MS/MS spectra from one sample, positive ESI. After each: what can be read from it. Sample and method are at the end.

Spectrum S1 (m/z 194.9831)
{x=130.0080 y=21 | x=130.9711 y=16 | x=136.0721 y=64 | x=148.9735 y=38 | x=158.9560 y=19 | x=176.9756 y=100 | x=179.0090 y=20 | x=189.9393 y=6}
Reads as inorganic or metal-containing ion. This scan alone may not settle the call. (p = 0.71). It comes off at 1.5 min.

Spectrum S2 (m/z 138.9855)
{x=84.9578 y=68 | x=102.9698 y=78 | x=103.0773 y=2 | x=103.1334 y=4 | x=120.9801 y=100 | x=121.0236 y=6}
Reads as inorganic or metal-containing ion. This scan alone may not settle the call. (p = 0.72). It comes off at 1.5 min.

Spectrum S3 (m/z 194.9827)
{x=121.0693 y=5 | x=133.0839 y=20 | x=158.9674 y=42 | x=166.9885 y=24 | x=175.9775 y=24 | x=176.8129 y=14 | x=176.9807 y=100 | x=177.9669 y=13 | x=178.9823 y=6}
Reads as inorganic or metal-containing ion. (p = 0.80). It comes off at 1.6 min.

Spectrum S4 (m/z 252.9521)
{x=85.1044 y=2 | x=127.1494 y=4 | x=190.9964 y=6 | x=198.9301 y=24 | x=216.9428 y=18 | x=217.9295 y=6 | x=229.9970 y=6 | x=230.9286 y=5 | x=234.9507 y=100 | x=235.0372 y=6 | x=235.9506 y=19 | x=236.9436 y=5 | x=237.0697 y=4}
Reads as inorganic or metal-containing ion. (p = 0.80). It comes off at 1.6 min.

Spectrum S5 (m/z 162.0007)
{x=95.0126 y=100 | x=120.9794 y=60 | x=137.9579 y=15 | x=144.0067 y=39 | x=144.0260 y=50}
Reads as inorganic or metal-containing ion. This scan alone may not settle the call. (p = 0.58). It comes off at 1.6 min.

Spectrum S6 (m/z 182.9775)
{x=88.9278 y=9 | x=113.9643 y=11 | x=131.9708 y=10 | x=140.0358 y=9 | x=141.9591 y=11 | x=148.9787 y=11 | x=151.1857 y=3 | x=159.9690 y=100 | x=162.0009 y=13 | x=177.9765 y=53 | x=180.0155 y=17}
Reads as inorganic or metal-containing ion. (p = 0.80). It comes off at 1.6 min.

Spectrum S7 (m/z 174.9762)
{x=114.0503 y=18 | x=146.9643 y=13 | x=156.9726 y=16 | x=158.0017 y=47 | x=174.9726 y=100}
Reads as inorganic or metal-containing ion. This scan alone may not settle the call. (p = 0.76). It comes off at 1.7 min.

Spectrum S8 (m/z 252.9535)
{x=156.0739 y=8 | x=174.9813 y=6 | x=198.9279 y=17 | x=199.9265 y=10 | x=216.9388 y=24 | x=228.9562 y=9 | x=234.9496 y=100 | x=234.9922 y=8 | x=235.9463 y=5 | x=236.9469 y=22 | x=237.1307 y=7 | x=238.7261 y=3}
Reads as inorganic or metal-containing ion. (p = 0.80). It comes off at 1.7 min.

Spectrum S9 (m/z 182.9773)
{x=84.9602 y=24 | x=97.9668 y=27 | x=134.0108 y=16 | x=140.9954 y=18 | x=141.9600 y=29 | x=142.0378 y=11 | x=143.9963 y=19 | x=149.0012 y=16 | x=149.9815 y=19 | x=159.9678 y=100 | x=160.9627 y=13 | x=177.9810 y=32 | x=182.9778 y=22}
Reads as inorganic or metal-containing ion. This scan alone may not settle the call. (p = 0.78). It comes off at 1.7 min.

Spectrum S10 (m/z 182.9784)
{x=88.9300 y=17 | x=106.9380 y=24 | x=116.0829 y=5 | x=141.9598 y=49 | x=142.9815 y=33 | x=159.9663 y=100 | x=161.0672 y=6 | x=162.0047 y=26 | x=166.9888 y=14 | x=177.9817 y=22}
Reads as inorganic or metal-containing ion. This scan alone may not settle the call. (p = 0.78). It comes off at 1.7 min.

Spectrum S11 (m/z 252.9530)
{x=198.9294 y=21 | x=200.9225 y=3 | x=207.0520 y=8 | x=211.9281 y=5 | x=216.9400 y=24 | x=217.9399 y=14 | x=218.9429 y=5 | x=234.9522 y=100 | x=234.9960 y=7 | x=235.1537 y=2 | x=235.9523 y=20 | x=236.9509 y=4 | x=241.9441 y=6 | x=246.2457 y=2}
Reads as inorganic or metal-containing ion. (p = 0.80). It comes off at 1.7 min.

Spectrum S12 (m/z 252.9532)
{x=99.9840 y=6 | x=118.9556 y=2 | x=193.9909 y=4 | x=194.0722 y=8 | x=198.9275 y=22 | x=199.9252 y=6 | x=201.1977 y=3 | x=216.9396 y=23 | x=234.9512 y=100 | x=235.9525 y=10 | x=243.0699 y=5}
Reads as inorganic or metal-containing ion. (p = 0.80). It comes off at 1.7 min.

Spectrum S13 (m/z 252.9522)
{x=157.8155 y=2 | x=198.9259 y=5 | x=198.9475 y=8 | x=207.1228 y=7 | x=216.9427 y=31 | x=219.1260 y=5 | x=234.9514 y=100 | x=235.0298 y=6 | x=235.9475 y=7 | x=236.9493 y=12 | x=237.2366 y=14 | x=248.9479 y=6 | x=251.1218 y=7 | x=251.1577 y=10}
Reads as inorganic or metal-containing ion. (p = 0.80). It comes off at 1.8 min.

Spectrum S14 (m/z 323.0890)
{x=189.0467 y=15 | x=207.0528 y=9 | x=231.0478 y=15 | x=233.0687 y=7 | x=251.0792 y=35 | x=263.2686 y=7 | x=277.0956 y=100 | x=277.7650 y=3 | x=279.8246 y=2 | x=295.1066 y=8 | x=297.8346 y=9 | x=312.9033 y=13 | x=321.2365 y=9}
Candidate ion formulas, none certain: C14H15N2O7+ (61% of fragment height); C15H19N2O2S2+ (61% of fragment height). It comes off at 1.8 min.

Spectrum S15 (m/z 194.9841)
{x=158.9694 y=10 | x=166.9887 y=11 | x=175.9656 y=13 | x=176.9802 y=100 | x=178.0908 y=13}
Reads as inorganic or metal-containing ion. This scan alone may not settle the call. (p = 0.77). It comes off at 1.8 min.

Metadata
Organism: Homo sapiens
Mass spectrometer: maXis
Preparation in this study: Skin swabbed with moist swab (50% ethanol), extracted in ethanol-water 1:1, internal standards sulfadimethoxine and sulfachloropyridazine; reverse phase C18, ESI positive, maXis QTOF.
Extract: ethanol-water 1:1
Method: C18 reverse phase, ESI positive, maXis
Material: facial skin swab
Clinical group: healthy
Data set: Shiseido skin samples
Tags: skin, beauty products
